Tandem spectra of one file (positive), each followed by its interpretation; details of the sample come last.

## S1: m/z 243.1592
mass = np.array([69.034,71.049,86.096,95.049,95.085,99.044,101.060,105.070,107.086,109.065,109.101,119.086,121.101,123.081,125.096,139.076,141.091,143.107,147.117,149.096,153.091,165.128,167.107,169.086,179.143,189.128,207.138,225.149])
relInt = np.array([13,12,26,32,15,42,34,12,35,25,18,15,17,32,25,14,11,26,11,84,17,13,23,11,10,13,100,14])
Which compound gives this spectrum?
Losses from the precursor: H2O to 225.149, 2 H2O to 207.138, 3 H2O to 189.128, CH2O2 + H2O to 179.143. Small ions: 165.128 C11H17O+, 143.107 C8H15O2+, 141.091 C8H13O2+, 139.076 C8H11O2+, 125.096 C8H13O+, 123.081 C8H11O+, 121.101 C9H13+, 109.101 C8H13+, 109.065 C7H9O+, 107.086 C8H11+, 101.060 C5H9O2+, 99.044 C5H7O2+, 95.085 C7H11+, 95.049 C6H7O+, 86.096 C5H12N+, 71.049 C4H7O+, 69.034 C4H5O+. Often a marker: 86.096 (leucine or isoleucine immonium); isomers are possible. Retention 2.5 min.

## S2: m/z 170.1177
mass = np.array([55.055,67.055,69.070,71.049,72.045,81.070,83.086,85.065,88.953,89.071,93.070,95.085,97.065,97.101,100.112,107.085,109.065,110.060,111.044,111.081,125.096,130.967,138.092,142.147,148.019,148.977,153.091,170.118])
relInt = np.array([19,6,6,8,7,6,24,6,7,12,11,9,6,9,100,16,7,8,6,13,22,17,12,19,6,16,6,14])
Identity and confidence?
C9H16NO2+; most likely C9H15NO2 as [M+H]+. No structure assigned. Retention 2.5 min.
Annotated peaks: m/z 170.118 C9H16NO2+ precursor | m/z 153.091 C9H13O2+ (loss of NH3) | m/z 138.092 C8H12NO+ (loss of CH4O) | m/z 125.096 C8H13O+ (loss of CH3NO) | m/z 111.081 C7H11O+ (loss of C2H5NO) | m/z 111.044 C6H7O2+ (loss of C3H9N) | m/z 110.060 C6H8NO+ (loss of C3H8O) | m/z 109.065 C7H9O+ (loss of C2H7NO) | m/z 107.085 C8H11+ (loss of CH5NO2) | m/z 100.112 C6H14N+ (loss of C3H2O2) | m/z 97.101 C7H13+ (loss of C2H3NO2) | m/z 97.065 C6H9O+ (loss of C3H7NO) | m/z 95.085 C7H11+ (loss of C2H5NO2) | m/z 93.070 C7H9+ (loss of C2H7NO2) | m/z 85.065 C5H9O+ (loss of C4H7NO) | m/z 83.086 C6H11+ (loss of C3H5NO2) | m/z 81.070 C6H9+ (loss of C3H7NO2) | m/z 72.045 C3H6NO+ (loss of C6H10O) | m/z 71.049 C4H7O+ (loss of C5H9NO) | m/z 69.070 C5H9+ | m/z 67.055 C5H7+ | m/z 55.055 C4H7+

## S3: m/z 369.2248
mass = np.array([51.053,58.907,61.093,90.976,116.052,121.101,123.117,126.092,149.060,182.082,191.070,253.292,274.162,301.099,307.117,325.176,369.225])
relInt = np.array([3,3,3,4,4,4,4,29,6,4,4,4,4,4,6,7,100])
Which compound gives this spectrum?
Ion formula probably C18H34NaO6+. A better scan would help confirm this. Retention 2.8 min.

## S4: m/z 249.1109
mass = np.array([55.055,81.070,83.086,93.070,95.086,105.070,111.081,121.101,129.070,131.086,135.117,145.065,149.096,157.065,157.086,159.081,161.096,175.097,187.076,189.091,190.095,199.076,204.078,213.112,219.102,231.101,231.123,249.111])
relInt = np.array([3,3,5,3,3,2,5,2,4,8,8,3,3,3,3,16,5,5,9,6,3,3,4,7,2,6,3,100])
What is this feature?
Losses from the precursor: H2O to 231.101, C2H4O2 to 189.091. Small ions: 157.086 C8H13O3+, 149.096 C10H13O+, 135.117 C10H15+, 131.086 C10H11+, 129.070 C10H9+, 121.101 C9H13+, 111.081 C7H11O+, 105.070 C8H9+, 95.086 C7H11+, 93.070 C7H9+, 83.086 C6H11+, 81.070 C6H9+, 55.055 C4H7+. Retention 2.6 min.

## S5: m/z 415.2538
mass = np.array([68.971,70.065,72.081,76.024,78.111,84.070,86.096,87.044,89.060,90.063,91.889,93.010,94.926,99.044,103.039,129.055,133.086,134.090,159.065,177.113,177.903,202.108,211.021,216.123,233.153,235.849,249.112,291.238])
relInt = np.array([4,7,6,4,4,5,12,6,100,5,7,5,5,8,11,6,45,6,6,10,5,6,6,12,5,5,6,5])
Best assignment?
Small ions: 133.086 C6H13O3+, 129.055 C6H9O3+, 103.039 C4H7O3+, 99.044 C5H7O2+, 89.060 C4H9O2+, 87.044 C4H7O2+, 86.096 C5H12N+, 72.081 C4H10N+, 70.065 C4H8N+. Often a marker: 133.086 (polyethylene glycol unit), 89.060 (polyethylene glycol unit); isomers are possible. Retention 2.5 min.

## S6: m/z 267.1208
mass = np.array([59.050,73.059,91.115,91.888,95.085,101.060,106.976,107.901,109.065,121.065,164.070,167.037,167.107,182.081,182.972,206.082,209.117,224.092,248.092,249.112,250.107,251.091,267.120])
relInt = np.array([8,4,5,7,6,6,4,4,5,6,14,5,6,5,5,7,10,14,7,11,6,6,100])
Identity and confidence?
Ion formula probably C12H20NaO5+. A better scan would help confirm this. Retention 2.4 min.

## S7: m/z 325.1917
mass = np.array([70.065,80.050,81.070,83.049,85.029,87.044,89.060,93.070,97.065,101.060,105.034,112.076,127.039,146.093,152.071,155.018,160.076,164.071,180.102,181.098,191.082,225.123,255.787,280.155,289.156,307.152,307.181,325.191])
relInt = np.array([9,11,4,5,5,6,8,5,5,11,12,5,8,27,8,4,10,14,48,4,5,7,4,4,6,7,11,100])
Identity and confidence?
Ion formula probably C20H25N2O2+. Retention 2.4 min.
Annotated peaks: m/z 325.191 C20H25N2O2+ precursor | m/z 307.181 C20H23N2O+ (loss of H2O) | m/z 191.082 C10H11N2O2+ | m/z 181.098 C9H13N2O2+ | m/z 180.102 C10H14NO2+ | m/z 164.071 C9H10NO2+ | m/z 160.076 C10H10NO+ | m/z 152.071 C8H10NO2+ | m/z 112.076 C6H10NO+ | m/z 105.034 C7H5O+ | m/z 101.060 C5H9O2+ | m/z 97.065 C6H9O+ | m/z 93.070 C7H9+ | m/z 87.044 C4H7O2+ | m/z 85.029 C4H5O2+ | m/z 83.049 C5H7O+ | m/z 81.070 C6H9+ | m/z 80.050 C5H6N+ | m/z 70.065 C4H8N+

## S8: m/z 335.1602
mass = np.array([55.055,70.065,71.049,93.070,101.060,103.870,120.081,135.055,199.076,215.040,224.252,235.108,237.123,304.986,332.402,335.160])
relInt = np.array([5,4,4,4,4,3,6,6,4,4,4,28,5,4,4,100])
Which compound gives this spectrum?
C17H23N2O5+; most likely C17H22N2O5 as [M+H]+. No structure assigned. Retention 2.4 min.
Annotated peaks: m/z 335.160 C17H23N2O5+ precursor | m/z 237.123 C12H17N2O3+ (loss of C5H6O2) | m/z 235.108 C12H15N2O3+ | m/z 199.076 C13H11O2+ | m/z 135.055 C7H7N2O+ | m/z 120.081 C8H10N+ | m/z 101.060 C5H9O2+ | m/z 93.070 C7H9+ | m/z 71.049 C4H7O+ | m/z 70.065 C4H8N+ | m/z 55.055 C4H7+

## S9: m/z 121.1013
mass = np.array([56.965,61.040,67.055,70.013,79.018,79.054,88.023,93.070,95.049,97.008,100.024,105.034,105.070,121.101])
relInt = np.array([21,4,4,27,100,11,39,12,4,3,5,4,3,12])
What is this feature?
Composition C9H13+; not identified further. A better scan would help confirm this. Much of the strong signal is not assigned to this ion. Retention 2.6 min.

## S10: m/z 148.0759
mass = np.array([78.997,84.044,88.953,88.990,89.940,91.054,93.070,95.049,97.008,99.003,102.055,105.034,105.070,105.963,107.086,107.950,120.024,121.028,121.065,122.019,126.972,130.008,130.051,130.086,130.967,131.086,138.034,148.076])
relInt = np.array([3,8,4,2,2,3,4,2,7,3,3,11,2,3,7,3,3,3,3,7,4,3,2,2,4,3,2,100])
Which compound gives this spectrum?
C9H10NO+; most likely C9H9NO as [M+H]+. No structure assigned. Retention 2.7 min.

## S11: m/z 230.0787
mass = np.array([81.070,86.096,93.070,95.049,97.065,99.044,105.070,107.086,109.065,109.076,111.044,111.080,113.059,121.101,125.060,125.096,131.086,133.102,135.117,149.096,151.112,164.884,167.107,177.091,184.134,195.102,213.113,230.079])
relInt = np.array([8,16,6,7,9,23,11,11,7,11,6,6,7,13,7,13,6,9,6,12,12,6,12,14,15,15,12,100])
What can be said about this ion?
[M+Na]+ of C11H13NO3; best candidate, uncertain: N-acetylphenylalanine, CC(=O)NC(Cc1ccccc1)C(=O)O. Class: Carboxylic acids and derivatives. This ion alone may not settle the call. Retention 2.7 min.
Annotated peaks: m/z 230.079 C11H13NNaO3+ precursor | m/z 177.091 C11H13O2+ (loss of NNaO) | m/z 149.096 C10H13O+ (loss of CNNaO2) | m/z 133.102 C10H13+ (loss of CNNaO3) | m/z 131.086 C10H11+ (loss of CH2NNaO3) | m/z 125.096 C8H13O+ | m/z 125.060 C7H9O2+ | m/z 121.101 C9H13+ | m/z 113.059 C6H9O2+ | m/z 111.080 C7H11O+ | m/z 111.044 C6H7O2+ | m/z 109.065 C7H9O+ | m/z 107.086 C8H11+ | m/z 105.070 C8H9+ | m/z 99.044 C5H7O2+ | m/z 97.065 C6H9O+ | m/z 95.049 C6H7O+ | m/z 93.070 C7H9+ | m/z 81.070 C6H9+

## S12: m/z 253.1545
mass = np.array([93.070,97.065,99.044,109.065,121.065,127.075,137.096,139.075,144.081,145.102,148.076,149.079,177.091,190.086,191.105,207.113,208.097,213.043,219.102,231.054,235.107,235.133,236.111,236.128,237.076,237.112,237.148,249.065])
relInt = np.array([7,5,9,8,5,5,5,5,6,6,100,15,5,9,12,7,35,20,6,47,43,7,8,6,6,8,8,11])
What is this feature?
C13H21N2O3+; most likely C13H17NO3 as [M+NH4]+. No structure assigned. Retention 2.7 min.

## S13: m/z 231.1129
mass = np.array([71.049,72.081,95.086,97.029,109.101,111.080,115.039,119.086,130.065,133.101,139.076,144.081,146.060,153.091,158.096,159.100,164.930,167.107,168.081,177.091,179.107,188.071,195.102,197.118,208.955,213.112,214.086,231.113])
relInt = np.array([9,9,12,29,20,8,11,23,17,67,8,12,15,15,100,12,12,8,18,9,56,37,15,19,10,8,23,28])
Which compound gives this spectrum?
[M+H]+ of C13H14N2O2; best candidate, uncertain: Tetrahydroharman-3-carboxylic acid, CC1NC(C(=O)O)Cc2c1[nH]c1ccccc21. Class: Harmala alkaloids. Retention 2.4 min.
Annotated peaks: m/z 231.113 C13H15N2O2+ precursor | m/z 214.086 C13H12NO2+ (loss of NH3) | m/z 188.071 C11H10NO2+ (loss of C2H5N) | m/z 177.091 C11H13O2+ (loss of C2H2N2) | m/z 168.081 C12H10N+ (loss of CH5NO2) | m/z 158.096 C11H12N+ (loss of C2H3NO2) | m/z 153.091 C9H13O2+ (loss of C4H2N2) | m/z 146.060 C9H8NO+ (loss of C4H7NO) | m/z 144.081 C10H10N+ (loss of C3H5NO2) | m/z 139.076 C8H11O2+ (loss of C5H4N2) | m/z 133.101 C10H13+ (loss of C3H2N2O2) | m/z 130.065 C9H8N+ | m/z 119.086 C9H11+ | m/z 111.080 C7H11O+ | m/z 97.029 C5H5O2+ | m/z 95.086 C7H11+ | m/z 72.081 C4H10N+ | m/z 71.049 C4H7O+
Ranked candidates for C13H14N2O2 [M+H]+: Tetrahydroharman-3-carboxylic acid, CC1NC(C(=O)O)Cc2c1[nH]c1ccccc21 0.60 | CC1c2c([nH]c3ccccc23)CNC1C(=O)O 0.05 | none of these 0.35

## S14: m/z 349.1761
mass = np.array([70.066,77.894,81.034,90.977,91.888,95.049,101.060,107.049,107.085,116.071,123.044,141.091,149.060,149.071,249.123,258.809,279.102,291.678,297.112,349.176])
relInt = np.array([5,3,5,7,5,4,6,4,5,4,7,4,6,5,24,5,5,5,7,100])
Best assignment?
Composition C18H25N2O5+; not identified further. A better scan would help confirm this. Retention 2.6 min.
Annotated peaks: m/z 349.176 C18H25N2O5+ precursor | m/z 249.123 C13H17N2O3+ | m/z 149.071 C8H9N2O+ | m/z 149.060 C9H9O2+ | m/z 141.091 C8H13O2+ | m/z 123.044 C7H7O2+ | m/z 116.071 C5H10NO2+ | m/z 107.085 C8H11+ | m/z 107.049 C7H7O+ | m/z 101.060 C5H9O2+ | m/z 95.049 C6H7O+ | m/z 81.034 C5H5O+ | m/z 70.066 C4H8N+

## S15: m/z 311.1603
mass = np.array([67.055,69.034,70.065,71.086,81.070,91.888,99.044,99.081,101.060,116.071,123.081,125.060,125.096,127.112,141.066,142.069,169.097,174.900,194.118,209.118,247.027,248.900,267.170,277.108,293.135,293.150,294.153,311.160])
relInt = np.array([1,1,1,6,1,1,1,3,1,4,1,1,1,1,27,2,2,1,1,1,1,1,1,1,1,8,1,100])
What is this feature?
Ion formula probably C15H23N2O5+. The call may need more than this one scan. Retention 2.6 min.
Annotated peaks: m/z 311.160 C15H23N2O5+ precursor | m/z 293.150 C15H21N2O4+ (loss of H2O) | m/z 169.097 C8H13N2O2+ | m/z 141.066 C6H9N2O2+ | m/z 123.081 C8H11O+ | m/z 116.071 C5H10NO2+ | m/z 99.081 C6H11O+ | m/z 71.086 C5H11+

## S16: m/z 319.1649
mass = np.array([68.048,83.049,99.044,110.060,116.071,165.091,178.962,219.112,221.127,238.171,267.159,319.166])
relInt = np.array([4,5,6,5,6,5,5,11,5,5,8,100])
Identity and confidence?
C17H23N2O4+; most likely C17H22N2O4 as [M+H]+. No structure assigned. A better scan would help confirm this. Retention 2.4 min.
Annotated peaks: m/z 319.166 C17H23N2O4+ precursor | m/z 219.112 C12H15N2O2+ | m/z 165.091 C10H13O2+ | m/z 116.071 C5H10NO2+ | m/z 110.060 C6H8NO+ | m/z 99.044 C5H7O2+ | m/z 83.049 C5H7O+

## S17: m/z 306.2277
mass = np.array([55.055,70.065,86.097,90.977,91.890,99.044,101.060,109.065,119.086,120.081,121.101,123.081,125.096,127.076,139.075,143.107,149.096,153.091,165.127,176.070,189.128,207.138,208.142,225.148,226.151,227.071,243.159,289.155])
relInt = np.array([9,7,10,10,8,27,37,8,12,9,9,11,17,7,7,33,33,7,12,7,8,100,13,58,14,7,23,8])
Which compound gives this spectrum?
C15H32NO5+; most likely C15H28O5 as [M+NH4]+. No structure assigned. Retention 2.5 min.
Annotated peaks: m/z 243.159 C13H23O4+ (loss of C2H9NO) | m/z 225.148 C13H21O3+ (loss of C2H11NO2) | m/z 207.138 C13H19O2+ (loss of C2H13NO3) | m/z 189.128 C13H17O+ | m/z 165.127 C11H17O+ | m/z 153.091 C9H13O2+ | m/z 149.096 C10H13O+ | m/z 143.107 C8H15O2+ | m/z 139.075 C8H11O2+ | m/z 127.076 C7H11O2+ | m/z 125.096 C8H13O+ | m/z 123.081 C8H11O+ | m/z 121.101 C9H13+ | m/z 119.086 C9H11+ | m/z 109.065 C7H9O+ | m/z 101.060 C5H9O2+ | m/z 99.044 C5H7O2+ | m/z 55.055 C4H7+

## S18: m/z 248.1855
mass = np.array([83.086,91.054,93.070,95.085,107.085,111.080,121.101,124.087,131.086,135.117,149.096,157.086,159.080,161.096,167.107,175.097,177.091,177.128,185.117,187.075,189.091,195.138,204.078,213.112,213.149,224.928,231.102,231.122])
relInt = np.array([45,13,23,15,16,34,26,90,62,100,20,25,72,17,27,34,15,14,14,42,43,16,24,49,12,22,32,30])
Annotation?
C12H26NO4+; most likely C12H22O4 as [M+NH4]+. No structure assigned. Retention 2.6 min.

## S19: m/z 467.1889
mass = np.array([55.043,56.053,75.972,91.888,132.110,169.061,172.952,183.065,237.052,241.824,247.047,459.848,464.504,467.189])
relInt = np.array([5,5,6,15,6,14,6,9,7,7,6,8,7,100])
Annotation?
Composition C21H32NaO10+; not identified further. This ion alone may not settle the call. Retention 2.5 min.

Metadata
Organism or sample type: Homo sapiens
Instrument: Q Exactive
Sample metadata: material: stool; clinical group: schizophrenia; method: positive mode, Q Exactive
Project: Schizophrenia and aging study
Keywords: Metabolomics, Stool, LC/MS
MassIVE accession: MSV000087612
